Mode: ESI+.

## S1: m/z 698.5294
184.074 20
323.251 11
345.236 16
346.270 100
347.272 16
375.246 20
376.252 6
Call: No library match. Formula candidates: C36H77NO9P+ (90% of fragment height). Eluted at 446 s.

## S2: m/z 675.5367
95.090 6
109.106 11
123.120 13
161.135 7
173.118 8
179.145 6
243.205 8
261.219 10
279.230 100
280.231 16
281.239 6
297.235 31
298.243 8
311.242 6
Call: Best ion formula, uncertain: C37H76N2O6P+. A better scan would help confirm this. Eluted at 451 s.

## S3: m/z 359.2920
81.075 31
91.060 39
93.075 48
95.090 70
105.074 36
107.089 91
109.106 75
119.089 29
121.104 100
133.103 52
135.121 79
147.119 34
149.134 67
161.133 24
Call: Ion C24H39O2+, likely [M+H]+ of C24H38O2; structure open. Some main peaks are unassigned, so the spectrum may be mixed. Eluted at 433 s.

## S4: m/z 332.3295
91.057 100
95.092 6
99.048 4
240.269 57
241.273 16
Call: The ion is C23H42N+. A better scan would help confirm this. Some main peaks are unassigned, so the spectrum may be mixed. Eluted at 462 s.

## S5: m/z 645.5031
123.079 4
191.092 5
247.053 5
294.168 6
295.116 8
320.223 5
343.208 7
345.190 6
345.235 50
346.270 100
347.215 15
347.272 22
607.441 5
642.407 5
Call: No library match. Formula candidates: C35H69N2O8+ (83% of fragment height). Eluted at 447 s.

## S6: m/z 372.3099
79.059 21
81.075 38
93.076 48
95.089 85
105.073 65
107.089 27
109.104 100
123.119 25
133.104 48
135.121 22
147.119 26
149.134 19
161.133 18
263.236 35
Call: The ion is C21H42NO4+. Some main peaks are unassigned, so the spectrum may be mixed. Eluted at 467 s.

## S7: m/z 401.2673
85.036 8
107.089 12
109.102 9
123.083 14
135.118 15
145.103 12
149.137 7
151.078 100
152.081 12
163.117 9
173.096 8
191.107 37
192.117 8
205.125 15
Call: Ion C25H37O4+, likely [M+H]+ of C25H36O4; structure open. Some main peaks are unassigned, so the spectrum may be mixed. Eluted at 438 s.

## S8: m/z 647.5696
109.110 5
161.136 5
263.240 17 C18H31O+
264.240 4
306.285 5
307.266 10
323.143 4
324.291 100 C20H38NO2+
325.293 23
346.270 45
347.277 11 C26H35+
Call: Best ion formula, uncertain: C40H75N2O4+. A better scan would help confirm this. (p = 0.73). Eluted at 443 s.

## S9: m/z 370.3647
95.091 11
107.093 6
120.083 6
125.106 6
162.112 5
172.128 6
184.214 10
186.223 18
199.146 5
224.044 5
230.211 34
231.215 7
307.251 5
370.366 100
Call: Best ion formula, uncertain: C23H48NO2+. Eluted at 420 s.

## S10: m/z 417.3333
91.062 7
109.066 4 C7H9O+
109.103 4
137.061 100 C8H9O2+
137.130 4
138.063 16
151.074 6
163.074 9
163.143 4
176.158 7
177.086 12
186.138 4
186.947 5
191.102 10
Call: Best ion formula, uncertain: C27H45O3+. (p = 0.85). Eluted at 461 s.

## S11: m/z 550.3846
104.110 21
125.002 7
184.076 100 C12H10NO+
185.077 11
550.386 9 precursor
Call: Lipid LPC 20:1 (C28H56NO7P, [M+H]+); chains and positions are not fixed. A better scan would help confirm this. (p = 0.91). Eluted at 442 s.

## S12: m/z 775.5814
125.005 5
133.090 6
169.195 8 C12H25+
175.149 5 C13H19+
184.072 28
189.158 7
207.136 5 C11H20NaO2+
231.159 6 C12H23O4+
274.153 5
301.141 12 C16H22NaO4+
315.234 5 C21H31O2+
385.270 21 C23H38NaO3+
399.288 100
400.287 27
Call: Best ion formula, uncertain: C48H80NaO6+. (p = 0.77). Eluted at 435 s.

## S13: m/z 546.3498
104.112 48
137.061 6 C8H9O2+
146.984 28 C4H4O4P+
184.077 8 C12H10NO+
185.132 6 C14H17+
199.986 6
247.200 5
341.270 7 C20H37O4+
341.304 34 C21H41O3+
342.308 7
487.279 100 C23H45NaO7P+ (C3H9N lost)
488.280 42
489.288 10
543.320 6
Call: Tentatively the lipid LPC 18:0 (C26H54NO7P, [M+Na]+). (p = 0.52). Eluted at 434 s.

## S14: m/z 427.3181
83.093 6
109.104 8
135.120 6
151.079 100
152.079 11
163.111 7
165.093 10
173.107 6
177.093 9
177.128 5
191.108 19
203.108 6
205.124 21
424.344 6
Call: Best ion formula, uncertain: C28H43O3+. Some main peaks are unassigned, so the spectrum may be mixed. Eluted at 441 s.

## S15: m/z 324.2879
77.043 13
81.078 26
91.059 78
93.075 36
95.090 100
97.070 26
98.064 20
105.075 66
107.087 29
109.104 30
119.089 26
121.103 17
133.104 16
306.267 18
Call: The ion is C20H38NO2+. Some main peaks are unassigned, so the spectrum may be mixed. Eluted at 442 s.

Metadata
Sample origin: Mus musculus
Mass spectrometer: maXis 4G
Sample: treatment: PLT bile acid gavage; extract: methanol-water (7:3); material: feces
Project: Bile acids gavage experiment
